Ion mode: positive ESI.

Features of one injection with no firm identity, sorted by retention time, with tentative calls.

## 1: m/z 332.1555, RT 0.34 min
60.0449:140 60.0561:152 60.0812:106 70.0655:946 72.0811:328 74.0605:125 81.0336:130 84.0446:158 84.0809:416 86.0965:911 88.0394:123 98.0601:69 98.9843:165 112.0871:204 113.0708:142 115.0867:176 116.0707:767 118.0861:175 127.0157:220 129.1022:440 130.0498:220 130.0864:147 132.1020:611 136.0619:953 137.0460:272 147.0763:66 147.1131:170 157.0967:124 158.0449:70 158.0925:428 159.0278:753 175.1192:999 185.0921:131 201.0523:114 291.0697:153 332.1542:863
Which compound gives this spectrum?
Low-mass fragments fit 158.0925 C6H12N3O2+, 147.1131 C6H15N2O2+, 147.0763 C5H11N2O3+, 137.0460 C5H5N4O+, 136.0619 C5H6N5+, 132.1020 C6H14NO2+, 130.0864 C6H12NO2+, 130.0498 C5H8NO3+, 129.1022 C6H13N2O+, 118.0861 C5H12NO2+, 116.0707 C5H10NO2+, 115.0867 C5H11N2O+, 113.0708 C5H9N2O+, 112.0871 C5H10N3+, 98.0601 C5H8NO+, 88.0394 C3H6NO2+, 86.0965 C5H12N+, 84.0809 C5H10N+, 84.0446 C4H6NO+, 81.0336 C5H5O+, 74.0605 C3H8NO+, 72.0811 C4H10N+, 70.0655 C4H8N+, 60.0812 C3H10N+, 60.0449 C2H6NO+. Commonly read as 136.0619 (protonated adenine), 86.0965 (leucine or isoleucine immonium), 84.0809 (lysine or pipecolate immonium), though other structures fit.

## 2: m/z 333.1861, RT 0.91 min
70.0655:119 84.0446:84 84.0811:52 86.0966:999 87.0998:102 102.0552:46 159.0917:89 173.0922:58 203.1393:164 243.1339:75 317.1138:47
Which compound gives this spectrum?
Low-mass fragments fit 173.0922 C7H13N2O3+, 159.0917 C10H11N2+, 86.0966 C5H12N+, 84.0811 C5H10N+, 84.0446 C4H6NO+, 70.0655 C4H8N+. Commonly read as 86.0966 (leucine or isoleucine immonium), though other structures fit.

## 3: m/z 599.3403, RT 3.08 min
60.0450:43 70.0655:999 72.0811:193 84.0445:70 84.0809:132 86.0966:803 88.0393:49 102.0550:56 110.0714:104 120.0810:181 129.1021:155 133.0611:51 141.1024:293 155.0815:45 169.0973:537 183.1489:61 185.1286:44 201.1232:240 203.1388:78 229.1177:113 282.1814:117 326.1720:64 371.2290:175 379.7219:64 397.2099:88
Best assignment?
Ion C27H47N6O9+, likely [M+H]+ of C27H46N6O9; structure open. Likely class: Polypeptides. A better scan would help confirm this. Estimated probability 0.92.
Fragment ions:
  60.0450: C2H6NO+
  70.0655: C4H8N+
  72.0811: C4H10N+
  84.0445: C4H6NO+
  84.0809: C5H10N+
  86.0966: C5H12N+
  88.0393: C3H6NO2+
  102.0550: C4H8NO2+
  110.0714: C5H8N3+
  120.0810: C8H10N+
  129.1021: C6H13N2O+
  133.0611: C4H9N2O3+
  141.1024: C7H13N2O+
  155.0815: C7H11N2O2+
  169.0973: C8H13N2O2+
  183.1489: C10H19N2O+
  185.1286: C9H17N2O2+
  201.1232: C9H17N2O3+
  203.1388: C9H19N2O3+
  229.1177: C10H17N2O4+
  282.1814: C14H24N3O3+
  326.1720: C15H24N3O5+

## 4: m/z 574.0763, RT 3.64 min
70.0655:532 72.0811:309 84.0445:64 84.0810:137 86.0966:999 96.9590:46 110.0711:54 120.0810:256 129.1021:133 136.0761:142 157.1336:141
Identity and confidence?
Low-mass fragments fit 157.1336 C8H17N2O+, 136.0761 C8H10NO+, 129.1021 C6H13N2O+, 120.0810 C8H10N+, 110.0711 C5H8N3+, 86.0966 C5H12N+, 84.0810 C5H10N+, 84.0445 C4H6NO+, 72.0811 C4H10N+, 70.0655 C4H8N+. Commonly read as 120.0810 (phenylalanine immonium), 86.0966 (leucine or isoleucine immonium), 70.0655 (proline immonium), though other structures fit.

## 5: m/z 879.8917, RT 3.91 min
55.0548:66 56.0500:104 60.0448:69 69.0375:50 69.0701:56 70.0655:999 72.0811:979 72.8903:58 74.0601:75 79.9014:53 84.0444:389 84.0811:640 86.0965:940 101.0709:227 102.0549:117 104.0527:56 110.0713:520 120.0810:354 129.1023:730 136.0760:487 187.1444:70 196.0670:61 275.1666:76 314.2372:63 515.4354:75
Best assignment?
Low-mass fragments fit 136.0760 C8H10NO+, 129.1023 C6H13N2O+, 120.0810 C8H10N+, 110.0713 C5H8N3+, 102.0549 C4H8NO2+, 101.0709 C4H9N2O+, 86.0965 C5H12N+, 84.0811 C5H10N+, 84.0444 C4H6NO+, 74.0601 C3H8NO+, 72.0811 C4H10N+, 70.0655 C4H8N+, 69.0701 C5H9+, 60.0448 C2H6NO+, 56.0500 C3H6N+, 55.0548 C4H7+. Commonly read as 136.0760 (tyrosine immonium), 120.0810 (phenylalanine immonium), 110.0713 (histidine immonium), though other structures fit.

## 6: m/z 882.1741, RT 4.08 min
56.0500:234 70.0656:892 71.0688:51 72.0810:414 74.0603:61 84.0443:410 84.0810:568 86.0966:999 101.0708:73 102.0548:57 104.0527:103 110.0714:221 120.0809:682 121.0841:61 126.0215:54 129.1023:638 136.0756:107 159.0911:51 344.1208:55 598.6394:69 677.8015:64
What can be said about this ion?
Low-mass fragments fit 136.0756 C8H10NO+, 129.1023 C6H13N2O+, 120.0809 C8H10N+, 110.0714 C5H8N3+, 102.0548 C4H8NO2+, 101.0708 C4H9N2O+, 86.0966 C5H12N+, 84.0810 C5H10N+, 84.0443 C4H6NO+, 74.0603 C3H8NO+, 72.0810 C4H10N+, 70.0656 C4H8N+, 56.0500 C3H6N+. Commonly read as 120.0809 (phenylalanine immonium), 110.0714 (histidine immonium), 86.0966 (leucine or isoleucine immonium), though other structures fit.

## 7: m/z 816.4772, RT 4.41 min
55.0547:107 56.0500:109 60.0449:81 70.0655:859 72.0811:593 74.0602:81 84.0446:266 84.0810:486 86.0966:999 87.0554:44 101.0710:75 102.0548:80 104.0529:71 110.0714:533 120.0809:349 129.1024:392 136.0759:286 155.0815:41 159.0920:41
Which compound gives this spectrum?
Low-mass fragments fit 136.0759 C8H10NO+, 129.1024 C6H13N2O+, 120.0809 C8H10N+, 110.0714 C5H8N3+, 102.0548 C4H8NO2+, 101.0710 C4H9N2O+, 86.0966 C5H12N+, 84.0810 C5H10N+, 84.0446 C4H6NO+, 74.0602 C3H8NO+, 72.0811 C4H10N+, 70.0655 C4H8N+, 60.0449 C2H6NO+, 56.0500 C3H6N+, 55.0547 C4H7+. Commonly read as 136.0759 (tyrosine immonium), 120.0809 (phenylalanine immonium), 110.0714 (histidine immonium), though other structures fit.

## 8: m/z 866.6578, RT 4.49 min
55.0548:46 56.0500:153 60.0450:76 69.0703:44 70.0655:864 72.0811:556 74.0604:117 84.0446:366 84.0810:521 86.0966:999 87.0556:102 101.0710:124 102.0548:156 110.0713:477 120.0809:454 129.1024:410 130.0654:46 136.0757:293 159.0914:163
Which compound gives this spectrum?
Low-mass fragments fit 159.0914 C10H11N2+, 136.0757 C8H10NO+, 129.1024 C6H13N2O+, 120.0809 C8H10N+, 110.0713 C5H8N3+, 102.0548 C4H8NO2+, 101.0710 C4H9N2O+, 87.0556 C3H7N2O+, 86.0966 C5H12N+, 84.0810 C5H10N+, 84.0446 C4H6NO+, 74.0604 C3H8NO+, 72.0811 C4H10N+, 70.0655 C4H8N+, 60.0450 C2H6NO+, 56.0500 C3H6N+. Commonly read as 159.0914 (tryptophan immonium), 136.0757 (tyrosine immonium), 120.0809 (phenylalanine immonium), though other structures fit.

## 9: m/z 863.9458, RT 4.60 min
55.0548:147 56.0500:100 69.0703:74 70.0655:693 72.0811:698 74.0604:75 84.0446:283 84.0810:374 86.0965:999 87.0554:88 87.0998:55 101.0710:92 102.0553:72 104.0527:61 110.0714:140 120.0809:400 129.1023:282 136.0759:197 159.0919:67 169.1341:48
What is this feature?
Low-mass fragments fit 159.0919 C10H11N2+, 136.0759 C8H10NO+, 129.1023 C6H13N2O+, 120.0809 C8H10N+, 110.0714 C5H8N3+, 102.0553 C4H8NO2+, 101.0710 C4H9N2O+, 87.0554 C3H7N2O+, 86.0965 C5H12N+, 84.0810 C5H10N+, 84.0446 C4H6NO+, 74.0604 C3H8NO+, 72.0811 C4H10N+, 70.0655 C4H8N+, 69.0703 C5H9+, 56.0500 C3H6N+, 55.0548 C4H7+. Commonly read as 136.0759 (tyrosine immonium), 120.0809 (phenylalanine immonium), 86.0965 (leucine or isoleucine immonium), though other structures fit.

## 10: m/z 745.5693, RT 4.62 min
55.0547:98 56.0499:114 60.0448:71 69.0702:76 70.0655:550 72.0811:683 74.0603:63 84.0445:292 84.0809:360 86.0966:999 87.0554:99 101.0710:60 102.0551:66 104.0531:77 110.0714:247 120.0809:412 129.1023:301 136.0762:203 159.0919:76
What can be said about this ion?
Low-mass fragments fit 159.0919 C10H11N2+, 136.0762 C8H10NO+, 129.1023 C6H13N2O+, 120.0809 C8H10N+, 110.0714 C5H8N3+, 102.0551 C4H8NO2+, 101.0710 C4H9N2O+, 87.0554 C3H7N2O+, 86.0966 C5H12N+, 84.0809 C5H10N+, 84.0445 C4H6NO+, 74.0603 C3H8NO+, 72.0811 C4H10N+, 70.0655 C4H8N+, 69.0702 C5H9+, 60.0448 C2H6NO+, 56.0499 C3H6N+, 55.0547 C4H7+. Commonly read as 136.0762 (tyrosine immonium), 120.0809 (phenylalanine immonium), 110.0714 (histidine immonium), though other structures fit.

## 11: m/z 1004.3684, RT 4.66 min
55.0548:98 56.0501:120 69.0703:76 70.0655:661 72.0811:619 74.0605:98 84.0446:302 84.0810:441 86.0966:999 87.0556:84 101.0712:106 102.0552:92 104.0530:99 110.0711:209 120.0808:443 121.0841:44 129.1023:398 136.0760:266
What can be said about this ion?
Low-mass fragments fit 136.0760 C8H10NO+, 129.1023 C6H13N2O+, 120.0808 C8H10N+, 110.0711 C5H8N3+, 102.0552 C4H8NO2+, 101.0712 C4H9N2O+, 87.0556 C3H7N2O+, 86.0966 C5H12N+, 84.0810 C5H10N+, 84.0446 C4H6NO+, 74.0605 C3H8NO+, 72.0811 C4H10N+, 70.0655 C4H8N+, 69.0703 C5H9+, 56.0501 C3H6N+, 55.0548 C4H7+. Commonly read as 136.0760 (tyrosine immonium), 120.0808 (phenylalanine immonium), 110.0711 (histidine immonium), though other structures fit.

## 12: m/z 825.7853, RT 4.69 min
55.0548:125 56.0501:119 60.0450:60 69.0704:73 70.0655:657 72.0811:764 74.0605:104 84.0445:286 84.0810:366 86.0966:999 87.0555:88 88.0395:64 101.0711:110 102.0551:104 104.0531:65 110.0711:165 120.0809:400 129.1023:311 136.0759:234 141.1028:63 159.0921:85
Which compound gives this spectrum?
Low-mass fragments fit 159.0921 C10H11N2+, 141.1028 C7H13N2O+, 136.0759 C8H10NO+, 129.1023 C6H13N2O+, 120.0809 C8H10N+, 110.0711 C5H8N3+, 102.0551 C4H8NO2+, 101.0711 C4H9N2O+, 88.0395 C3H6NO2+, 87.0555 C3H7N2O+, 86.0966 C5H12N+, 84.0810 C5H10N+, 84.0445 C4H6NO+, 74.0605 C3H8NO+, 72.0811 C4H10N+, 70.0655 C4H8N+, 69.0704 C5H9+, 60.0450 C2H6NO+, 56.0501 C3H6N+, 55.0548 C4H7+. Commonly read as 136.0759 (tyrosine immonium), 120.0809 (phenylalanine immonium), 110.0711 (histidine immonium), though other structures fit.

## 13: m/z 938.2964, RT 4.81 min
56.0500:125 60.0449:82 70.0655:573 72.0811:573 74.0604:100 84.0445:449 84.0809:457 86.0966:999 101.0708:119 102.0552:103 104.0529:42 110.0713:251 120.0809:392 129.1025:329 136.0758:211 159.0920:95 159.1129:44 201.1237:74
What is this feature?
Low-mass fragments fit 159.0920 C10H11N2+, 136.0758 C8H10NO+, 129.1025 C6H13N2O+, 120.0809 C8H10N+, 110.0713 C5H8N3+, 102.0552 C4H8NO2+, 101.0708 C4H9N2O+, 86.0966 C5H12N+, 84.0809 C5H10N+, 84.0445 C4H6NO+, 74.0604 C3H8NO+, 72.0811 C4H10N+, 70.0655 C4H8N+, 60.0449 C2H6NO+, 56.0500 C3H6N+. Commonly read as 136.0758 (tyrosine immonium), 120.0809 (phenylalanine immonium), 110.0713 (histidine immonium), though other structures fit.

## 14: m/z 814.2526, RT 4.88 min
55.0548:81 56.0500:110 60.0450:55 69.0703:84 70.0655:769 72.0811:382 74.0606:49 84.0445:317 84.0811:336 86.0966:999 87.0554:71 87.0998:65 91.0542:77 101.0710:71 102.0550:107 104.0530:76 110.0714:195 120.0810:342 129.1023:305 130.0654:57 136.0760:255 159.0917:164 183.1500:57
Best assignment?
Low-mass fragments fit 159.0917 C10H11N2+, 136.0760 C8H10NO+, 130.0654 C9H8N+, 129.1023 C6H13N2O+, 120.0810 C8H10N+, 110.0714 C5H8N3+, 102.0550 C4H8NO2+, 101.0710 C4H9N2O+, 91.0542 C7H7+, 87.0554 C3H7N2O+, 86.0966 C5H12N+, 84.0811 C5H10N+, 84.0445 C4H6NO+, 72.0811 C4H10N+, 70.0655 C4H8N+, 69.0703 C5H9+, 60.0450 C2H6NO+, 56.0500 C3H6N+, 55.0548 C4H7+. Commonly read as 159.0917 (tryptophan immonium), 136.0760 (tyrosine immonium), 120.0810 (phenylalanine immonium), though other structures fit.

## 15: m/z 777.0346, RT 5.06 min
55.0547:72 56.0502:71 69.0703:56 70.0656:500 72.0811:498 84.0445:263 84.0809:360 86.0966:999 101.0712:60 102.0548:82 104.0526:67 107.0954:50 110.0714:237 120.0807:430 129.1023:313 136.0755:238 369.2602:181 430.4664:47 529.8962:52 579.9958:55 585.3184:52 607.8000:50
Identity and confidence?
Low-mass fragments fit 136.0755 C8H10NO+, 129.1023 C6H13N2O+, 120.0807 C8H10N+, 110.0714 C5H8N3+, 102.0548 C4H8NO2+, 101.0712 C4H9N2O+, 86.0966 C5H12N+, 84.0809 C5H10N+, 84.0445 C4H6NO+, 72.0811 C4H10N+, 70.0656 C4H8N+, 69.0703 C5H9+, 55.0547 C4H7+. Commonly read as 136.0755 (tyrosine immonium), 120.0807 (phenylalanine immonium), 110.0714 (histidine immonium), though other structures fit.
